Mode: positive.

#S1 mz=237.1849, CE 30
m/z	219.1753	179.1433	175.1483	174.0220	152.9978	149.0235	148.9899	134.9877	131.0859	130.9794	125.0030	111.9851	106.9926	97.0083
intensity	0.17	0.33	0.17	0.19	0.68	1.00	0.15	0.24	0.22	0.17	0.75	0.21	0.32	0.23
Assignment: Ion formula C15H25O2+; adduct and structure open. This scan alone may not settle the call. Much of the strong signal is not assigned to this ion. The spectrum may be mixed. Elutes at 43.0 min.

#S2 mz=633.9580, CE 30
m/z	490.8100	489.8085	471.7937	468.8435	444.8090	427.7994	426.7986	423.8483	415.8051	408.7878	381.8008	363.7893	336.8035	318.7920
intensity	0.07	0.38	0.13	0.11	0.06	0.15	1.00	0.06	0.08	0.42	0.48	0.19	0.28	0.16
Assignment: Reads as inorganic or metal-containing ion. Confidence 0.80. Elutes at 43.1 min.

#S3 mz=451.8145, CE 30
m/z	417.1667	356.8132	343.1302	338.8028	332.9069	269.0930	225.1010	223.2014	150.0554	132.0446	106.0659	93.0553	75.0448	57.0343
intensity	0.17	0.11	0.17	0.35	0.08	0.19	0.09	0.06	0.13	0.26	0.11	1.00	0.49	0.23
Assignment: No confident match or formula. Elutes at 43.1 min.

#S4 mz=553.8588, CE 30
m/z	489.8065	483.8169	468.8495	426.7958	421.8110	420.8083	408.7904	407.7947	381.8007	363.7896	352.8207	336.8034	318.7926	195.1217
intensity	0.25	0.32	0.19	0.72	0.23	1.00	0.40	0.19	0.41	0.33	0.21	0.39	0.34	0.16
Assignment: Reads as inorganic or metal-containing ion. Confidence 0.80. Elutes at 43.1 min.

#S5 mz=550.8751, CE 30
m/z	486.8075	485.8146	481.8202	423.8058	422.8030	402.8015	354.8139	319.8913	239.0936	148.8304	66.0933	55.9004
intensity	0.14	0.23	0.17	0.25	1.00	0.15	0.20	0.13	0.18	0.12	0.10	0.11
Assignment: Reads as inorganic or metal-containing ion. Confidence 0.65. Elutes at 43.1 min.

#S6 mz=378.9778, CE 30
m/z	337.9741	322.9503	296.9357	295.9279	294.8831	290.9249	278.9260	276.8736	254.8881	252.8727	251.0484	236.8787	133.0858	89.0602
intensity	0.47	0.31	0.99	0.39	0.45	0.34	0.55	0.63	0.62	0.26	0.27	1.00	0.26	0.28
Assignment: Reads as inorganic or metal-containing ion. Confidence 0.80. The spectrum may be mixed. Elutes at 43.1 min.

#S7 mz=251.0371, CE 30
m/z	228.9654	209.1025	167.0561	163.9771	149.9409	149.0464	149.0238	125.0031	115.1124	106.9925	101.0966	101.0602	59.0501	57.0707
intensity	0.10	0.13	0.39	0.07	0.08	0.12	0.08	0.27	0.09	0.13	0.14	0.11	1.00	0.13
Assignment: No annotation. The spectrum may be mixed. Elutes at 43.1 min.

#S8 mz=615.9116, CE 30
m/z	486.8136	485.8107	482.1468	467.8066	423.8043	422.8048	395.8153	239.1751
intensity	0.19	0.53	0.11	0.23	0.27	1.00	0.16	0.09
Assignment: Reads as inorganic or metal-containing ion. Confidence 0.80. Elutes at 43.1 min.

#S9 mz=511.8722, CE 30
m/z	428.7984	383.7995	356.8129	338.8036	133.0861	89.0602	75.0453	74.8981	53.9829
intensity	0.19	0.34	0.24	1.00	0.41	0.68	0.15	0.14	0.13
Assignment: Reads as inorganic or metal-containing ion. Confidence 0.80. Elutes at 43.1 min.

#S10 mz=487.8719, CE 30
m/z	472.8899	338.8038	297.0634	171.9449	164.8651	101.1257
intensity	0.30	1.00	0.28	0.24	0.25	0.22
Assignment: Reads as inorganic or metal-containing ion. Confidence 0.65. Elutes at 43.2 min.

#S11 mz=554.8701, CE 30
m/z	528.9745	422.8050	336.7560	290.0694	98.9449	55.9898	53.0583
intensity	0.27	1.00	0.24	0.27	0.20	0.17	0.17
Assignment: Reads as inorganic or metal-containing ion. Confidence 0.65. Elutes at 43.2 min.

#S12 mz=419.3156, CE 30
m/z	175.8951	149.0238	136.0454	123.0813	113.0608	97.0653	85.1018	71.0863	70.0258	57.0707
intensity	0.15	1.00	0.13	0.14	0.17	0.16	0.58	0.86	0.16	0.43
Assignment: Likely formula C26H42O4 ([M+H]+, ion C26H43O4+). Likely class: Benzene and substituted derivatives. Confidence 0.95. Elutes at 43.6 min.
Structure candidates for C26H42O4 [M+H]+, most likely first: 0.30 Diisononyl phthalate, CC(C)CCCCCCOC(=O)c1ccccc1C(=O)OCCCCCCC(C)C; 0.05 Bis(3,5,5-trimethylhexyl) phthalate, CC(CCOC(=O)c1ccccc1C(=O)OCCC(C)CC(C)(C)C)CC(C)(C)C; 0.03 bis(2,4-dimethylheptyl) benzene-1,2-dicarboxylate, CCCC(C)CC(C)COC(=O)c1ccccc1C(=O)OCC(C)CC(C)CCC; 0.62 not listed
Peak assignments: 149.0238 C8H5O3+; 123.0813 C8H11O+; 113.0608 C6H9O2+; 97.0653 C6H9O+; 85.1018 C6H13+; 71.0863 C5H11+; 57.0707 C4H9+

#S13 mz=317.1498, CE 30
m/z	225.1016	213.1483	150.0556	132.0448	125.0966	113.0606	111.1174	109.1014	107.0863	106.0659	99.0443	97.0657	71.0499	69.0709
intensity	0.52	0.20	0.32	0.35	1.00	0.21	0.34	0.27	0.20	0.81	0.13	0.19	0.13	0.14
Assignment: No annotation. Elutes at 43.7 min.

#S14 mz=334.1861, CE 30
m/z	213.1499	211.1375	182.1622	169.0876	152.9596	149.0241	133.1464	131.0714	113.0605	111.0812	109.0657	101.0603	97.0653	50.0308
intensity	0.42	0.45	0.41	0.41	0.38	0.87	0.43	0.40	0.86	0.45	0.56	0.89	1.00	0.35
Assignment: Ion formula probably C15H28NO7+. The call may need more than this one scan. Confidence 0.82. Elutes at 43.8 min.
Peak assignments: 213.1499 C12H21O3+; 149.0241 C8H5O3+; 131.0714 C6H11O3+; 113.0605 C6H9O2+; 111.0812 C7H11O+; 109.0657 C7H9O+; 101.0603 C5H9O2+; 97.0653 C6H9O+

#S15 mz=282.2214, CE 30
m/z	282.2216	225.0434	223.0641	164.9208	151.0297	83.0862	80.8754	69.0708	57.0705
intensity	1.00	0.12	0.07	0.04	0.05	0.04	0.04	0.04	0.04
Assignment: Ion formula probably C20H28N+. The call may need more than this one scan. Elutes at 43.8 min.

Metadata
Organism listed for the study: Reticulitermes speratus
Instrument: Q Exactive
Sample metadata: tissue: Queen food; organism: Reticulitermes speratus; isolate: QF_MT552
Accession: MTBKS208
